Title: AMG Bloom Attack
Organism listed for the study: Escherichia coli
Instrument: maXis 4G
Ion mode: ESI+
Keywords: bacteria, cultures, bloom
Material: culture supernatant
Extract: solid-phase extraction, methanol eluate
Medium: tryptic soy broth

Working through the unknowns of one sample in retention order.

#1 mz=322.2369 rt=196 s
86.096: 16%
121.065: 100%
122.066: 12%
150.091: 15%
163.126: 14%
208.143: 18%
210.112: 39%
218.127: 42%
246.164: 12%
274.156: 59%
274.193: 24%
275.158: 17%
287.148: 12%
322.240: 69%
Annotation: Best ion formula, uncertain: C19H32NO3+.
Peaks: 86.096 C5H12N+; 121.065 C8H9O+; 150.091 C9H12NO+ (C10H20O2 lost); 210.112 C11H16NO3+ (C8H16 lost); 322.240 C19H32NO3+ precursor

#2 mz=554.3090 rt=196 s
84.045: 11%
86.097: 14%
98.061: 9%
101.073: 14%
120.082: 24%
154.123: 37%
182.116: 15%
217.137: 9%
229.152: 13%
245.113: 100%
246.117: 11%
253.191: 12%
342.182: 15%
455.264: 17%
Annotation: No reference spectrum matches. Formula: undetermined. Fragments with one fitting formula: 98.061 C5H8NO+, 86.097 C5H12N+, 84.045 C4H6NO+.

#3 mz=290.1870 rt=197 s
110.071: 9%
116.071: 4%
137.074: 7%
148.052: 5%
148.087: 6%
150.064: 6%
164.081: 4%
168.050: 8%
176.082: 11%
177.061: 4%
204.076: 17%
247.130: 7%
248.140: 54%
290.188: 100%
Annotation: Best ion formula, uncertain: C16H24N3O2+. A better scan would help confirm this.
Peaks: 110.071 C5H8N3+ (C11H16O2 lost); 116.071 C5H10NO2+ (C11H14N2 lost); 148.087 C8H10N3+ (C8H14O2 lost); 164.081 C8H10N3O+ (C8H14O lost); 176.082 C9H10N3O+ (C7H14O lost); 204.076 C10H10N3O2+ (C6H14 lost); 248.140 C13H18N3O2+ (C3H6 lost); 290.188 C16H24N3O2+ precursor

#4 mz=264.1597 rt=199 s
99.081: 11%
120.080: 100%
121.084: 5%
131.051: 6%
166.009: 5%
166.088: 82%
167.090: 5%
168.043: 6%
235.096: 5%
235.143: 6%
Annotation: [M+H]+ of C15H21NO3; a weak lead is Phe-C6:0, CCCCCC(=O)NC(Cc1ccccc1)C(=O)O or something close to it. A better scan would help confirm this.
Chance of each structure for C15H21NO3 [M+H]+: Phe-C6:0, CCCCCC(=O)NC(Cc1ccccc1)C(=O)O (0.28); 2-(4-methylpentanoylamino)-3-phenylpropanoic acid, CC(C)CCC(=O)NC(Cc1ccccc1)C(=O)O (0.15); not listed (0.57)
Peaks: 99.081 C6H11O+ (C9H11NO2 lost); 120.080 C8H10N+ (C7H12O3 lost)

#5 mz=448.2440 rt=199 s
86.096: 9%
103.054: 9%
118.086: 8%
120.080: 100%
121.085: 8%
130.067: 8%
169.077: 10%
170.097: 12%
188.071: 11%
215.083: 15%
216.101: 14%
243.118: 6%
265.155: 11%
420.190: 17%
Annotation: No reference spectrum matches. Ranked ion formulas (unconfirmed): C23H34N3O6+, score 0.08. Fragments with one fitting formula: 118.086 C5H12NO2+, 86.096 C5H12N+.

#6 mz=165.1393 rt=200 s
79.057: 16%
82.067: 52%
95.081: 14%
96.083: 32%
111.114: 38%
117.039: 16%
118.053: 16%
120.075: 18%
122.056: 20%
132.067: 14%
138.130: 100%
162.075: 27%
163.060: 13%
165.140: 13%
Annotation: Best ion formula, uncertain: C10H17N2+. A better scan would help confirm this. Much of the strong signal is not assigned to this ion.

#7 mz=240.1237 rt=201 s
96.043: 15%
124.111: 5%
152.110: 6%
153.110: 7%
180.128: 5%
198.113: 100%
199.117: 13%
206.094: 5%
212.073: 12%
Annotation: Likely formula C12H17NO4 ([M+H]+, ion C12H18NO4+). A better scan would help confirm this.
Peaks: 96.043 C5H6NO+ (C7H12O3 lost); 124.111 C8H14N+ (C4H4O4 lost); 198.113 C10H16NO3+ (C2H2O lost)

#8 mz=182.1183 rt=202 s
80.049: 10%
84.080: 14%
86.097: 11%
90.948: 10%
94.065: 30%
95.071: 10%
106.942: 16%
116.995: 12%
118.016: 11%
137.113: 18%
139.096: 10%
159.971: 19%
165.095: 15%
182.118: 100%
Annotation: Best ion formula, uncertain: C10H16NO2+.

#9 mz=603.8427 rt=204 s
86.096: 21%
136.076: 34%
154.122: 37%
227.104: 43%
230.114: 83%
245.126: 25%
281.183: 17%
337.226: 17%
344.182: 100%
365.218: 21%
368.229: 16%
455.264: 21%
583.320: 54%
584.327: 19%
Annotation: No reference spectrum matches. Formula: undetermined. Fragments with one fitting formula: 86.096 C5H12N+.

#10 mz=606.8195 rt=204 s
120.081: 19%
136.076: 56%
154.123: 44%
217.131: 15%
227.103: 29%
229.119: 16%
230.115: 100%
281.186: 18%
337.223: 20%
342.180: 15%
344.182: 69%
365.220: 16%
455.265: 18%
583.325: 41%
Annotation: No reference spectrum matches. Formula: undetermined. Fragments with one fitting formula: 120.081 C8H10N+.

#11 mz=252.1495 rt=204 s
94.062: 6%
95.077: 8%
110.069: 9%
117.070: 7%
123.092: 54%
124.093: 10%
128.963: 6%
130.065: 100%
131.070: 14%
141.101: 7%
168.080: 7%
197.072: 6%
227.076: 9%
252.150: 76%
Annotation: Likely formula C16H17N3 ([M+H]+, ion C16H18N3+). Likely class: Indoles and derivatives. A better scan would help confirm this.
Peaks: 117.070 C9H9+ (C7H9N3 lost); 123.092 C7H11N2+ (C9H7N lost); 130.065 C9H8N+ (C7H10N2 lost); 168.080 C12H10N+ (C4H8N2 lost); 252.150 C16H18N3+ precursor

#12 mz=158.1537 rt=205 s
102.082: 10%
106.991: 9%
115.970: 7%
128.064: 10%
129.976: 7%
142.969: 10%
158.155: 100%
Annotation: Best ion formula, uncertain: C9H20NO+. A better scan would help confirm this.

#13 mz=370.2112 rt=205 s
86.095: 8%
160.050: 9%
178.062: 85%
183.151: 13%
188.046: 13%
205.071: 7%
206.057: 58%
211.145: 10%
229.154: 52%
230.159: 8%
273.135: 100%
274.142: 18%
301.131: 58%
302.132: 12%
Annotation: Best ion formula, uncertain: C21H28N3O3+. This ion alone may not settle the call.
Peaks: 86.095 C5H12N+; 160.050 C8H6N3O+; 178.062 C8H8N3O2+ (C13H20O lost); 188.046 C9H6N3O2+ (C12H22O lost); 206.057 C9H8N3O3+ (C12H20 lost); 211.145 C11H19N2O2+ (C10H9NO lost); 229.154 C11H21N2O3+ (C10H7N lost); 274.142 C16H20NO3+ (C5H8N2 lost)

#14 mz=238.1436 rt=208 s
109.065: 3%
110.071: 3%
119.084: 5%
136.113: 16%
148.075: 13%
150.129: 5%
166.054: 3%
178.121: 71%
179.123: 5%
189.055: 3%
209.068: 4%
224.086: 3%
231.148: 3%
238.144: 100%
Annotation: Likely formula C13H19NO3 ([M+H]+, ion C13H20NO3+).
Peaks: 109.065 C7H9O+ (C6H11NO2 lost); 119.084 C9H11+ (C4H9NO3 lost); 136.113 C9H14N+ (C4H6O3 lost); 148.075 C9H10NO+ (C4H10O2 lost); 150.129 C10H16N+ (C3H4O3 lost); 178.121 C11H16NO+ (C2H4O2 lost); 238.144 C13H20NO3+ precursor

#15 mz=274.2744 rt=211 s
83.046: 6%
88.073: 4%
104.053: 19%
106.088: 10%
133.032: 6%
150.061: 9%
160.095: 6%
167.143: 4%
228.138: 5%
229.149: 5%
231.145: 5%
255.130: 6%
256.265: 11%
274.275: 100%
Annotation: Best ion formula, uncertain: C16H36NO2+.

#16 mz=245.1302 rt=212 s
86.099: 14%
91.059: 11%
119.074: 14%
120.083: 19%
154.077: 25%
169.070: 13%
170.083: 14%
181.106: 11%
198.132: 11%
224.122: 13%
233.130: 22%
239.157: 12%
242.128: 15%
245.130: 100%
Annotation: The ion is C14H17N2O2+. A better scan would help confirm this.

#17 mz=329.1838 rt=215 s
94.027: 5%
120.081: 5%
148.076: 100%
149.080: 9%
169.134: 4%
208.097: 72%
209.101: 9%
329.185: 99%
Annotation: Best ion formula, uncertain: C19H25N2O3+.
Peaks: 120.081 C8H10N+; 148.076 C9H10NO+ (C10H15NO2 lost); 169.134 C9H17N2O+ (C10H8O2 lost); 208.097 C11H14NO3+ (C8H11N lost); 329.185 C19H25N2O3+ precursor

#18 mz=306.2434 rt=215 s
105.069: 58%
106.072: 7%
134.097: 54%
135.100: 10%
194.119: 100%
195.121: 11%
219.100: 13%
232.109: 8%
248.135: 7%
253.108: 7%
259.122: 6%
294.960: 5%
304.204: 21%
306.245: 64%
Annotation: The ion is C19H32NO2+. A better scan would help confirm this.
Peaks: 105.069 C8H9+; 134.097 C9H12N+ (C10H20O2 lost); 194.119 C11H16NO2+ (C8H16 lost); 306.245 C19H32NO2+ precursor

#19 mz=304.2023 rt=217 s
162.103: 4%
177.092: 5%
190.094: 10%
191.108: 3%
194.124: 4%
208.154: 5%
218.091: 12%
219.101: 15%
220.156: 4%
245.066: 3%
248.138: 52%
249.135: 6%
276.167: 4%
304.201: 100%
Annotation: Likely formula C17H25N3O2 ([M+H]+, ion C17H26N3O2+). A better scan would help confirm this.
Peaks: 162.103 C9H12N3+ (C8H14O2 lost); 177.092 C11H13O2+ (C6H13N3 lost); 191.108 C12H15O2+ (C5H11N3 lost); 218.091 C11H12N3O2+ (C6H14 lost); 248.138 C13H18N3O2+ (C4H8 lost); 276.167 C15H22N3O2+ (C2H4 lost); 304.201 C17H26N3O2+ precursor

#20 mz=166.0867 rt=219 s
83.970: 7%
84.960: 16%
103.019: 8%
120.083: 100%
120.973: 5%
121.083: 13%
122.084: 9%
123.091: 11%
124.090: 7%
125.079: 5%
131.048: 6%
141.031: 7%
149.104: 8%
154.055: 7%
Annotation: The ion is C9H12NO2+.

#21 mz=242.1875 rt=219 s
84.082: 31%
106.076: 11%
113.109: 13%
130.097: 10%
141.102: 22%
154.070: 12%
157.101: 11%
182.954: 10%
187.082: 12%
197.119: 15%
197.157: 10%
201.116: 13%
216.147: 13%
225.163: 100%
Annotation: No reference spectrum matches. Formula: undetermined. Fragments with one fitting formula: 113.109 C6H13N2+, 84.082 C5H10N+.

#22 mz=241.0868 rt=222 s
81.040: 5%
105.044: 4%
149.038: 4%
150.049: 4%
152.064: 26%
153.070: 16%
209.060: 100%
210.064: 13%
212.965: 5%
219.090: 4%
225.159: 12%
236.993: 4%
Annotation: Likely formula C15H12O3 ([M+H]+, ion C15H13O3+). A better scan would help confirm this.
Chance of each structure for C15H12O3 [M+H]+: Methyl 2-benzoylbenzoate, COC(=O)c1ccccc1C(=O)c1ccccc1 (0.31); methyl 2H-benzo[f]isochromene-7-carboxylate, COC(=O)c1cccc2c3c(ccc12)=COCC=3 (0.07); not listed (0.62)
Peaks: 153.070 C12H9+ (C3H4O3 lost); 209.060 C14H9O2+ (CH4O lost)

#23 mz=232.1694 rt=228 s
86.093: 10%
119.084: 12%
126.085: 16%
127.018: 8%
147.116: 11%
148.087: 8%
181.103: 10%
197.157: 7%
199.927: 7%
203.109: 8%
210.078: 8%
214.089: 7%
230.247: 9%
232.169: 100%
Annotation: Best ion formula, uncertain: C15H22NO+. A better scan would help confirm this.

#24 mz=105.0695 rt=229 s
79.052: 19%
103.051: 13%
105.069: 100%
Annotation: The ion is C8H9+. A better scan would help confirm this.

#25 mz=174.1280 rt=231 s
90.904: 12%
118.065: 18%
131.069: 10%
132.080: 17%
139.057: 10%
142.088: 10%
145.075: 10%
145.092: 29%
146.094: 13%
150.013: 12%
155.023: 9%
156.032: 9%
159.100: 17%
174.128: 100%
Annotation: Likely formula C12H15N ([M+H]+, ion C12H16N+).

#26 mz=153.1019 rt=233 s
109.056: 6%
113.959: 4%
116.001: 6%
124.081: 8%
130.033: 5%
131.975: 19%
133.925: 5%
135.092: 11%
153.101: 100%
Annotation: Best ion formula, uncertain: C8H13N2O+. A better scan would help confirm this.

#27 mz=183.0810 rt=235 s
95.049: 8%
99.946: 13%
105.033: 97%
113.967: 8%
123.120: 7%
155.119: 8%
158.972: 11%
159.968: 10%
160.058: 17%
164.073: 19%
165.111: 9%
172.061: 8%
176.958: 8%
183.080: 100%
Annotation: [M+H]+ of C13H10O; best candidate, uncertain: Benzophenone, O=C(c1ccccc1)c1ccccc1. Likely class: Benzene and substituted derivatives.
Chance of each structure for C13H10O [M+H]+: Benzophenone, O=C(c1ccccc1)c1ccccc1 (0.61); not listed (0.39)
Peaks: 95.049 C6H7O+ (C7H4 lost); 105.033 C7H5O+ (C6H6 lost); 183.080 C13H11O+ precursor

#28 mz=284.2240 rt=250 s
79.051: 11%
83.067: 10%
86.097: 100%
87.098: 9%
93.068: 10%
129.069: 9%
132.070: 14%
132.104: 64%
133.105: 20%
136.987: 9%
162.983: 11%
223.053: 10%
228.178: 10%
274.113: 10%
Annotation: Likely formula C16H29NO3 ([M+H]+, ion C16H30NO3+). Much of the strong signal is not assigned to this ion.

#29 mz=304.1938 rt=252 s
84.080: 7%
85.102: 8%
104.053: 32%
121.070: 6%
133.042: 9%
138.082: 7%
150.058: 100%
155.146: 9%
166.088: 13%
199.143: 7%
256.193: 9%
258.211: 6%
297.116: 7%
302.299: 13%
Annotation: [M+H]+ of C15H29NO3S; probably 2-(decanoylamino)-4-methylsulfanylbutanoic acid, CCCCCCCCCC(=O)NC(CCSC)C(=O)O or a near isomer. Likely class: Carboxylic acids and derivatives.
Chance of each structure for C15H29NO3S [M+H]+: 2-(decanoylamino)-4-methylsulfanylbutanoic acid, CCCCCCCCCC(=O)NC(CCSC)C(=O)O (0.43); not listed (0.57)
Peaks: 84.080 C5H10N+; 85.102 C6H13+; 104.053 C4H10NS+; 150.058 C5H12NO2S+ (C10H18O lost); 166.088 C6H16NO2S+ (C9H14O lost)
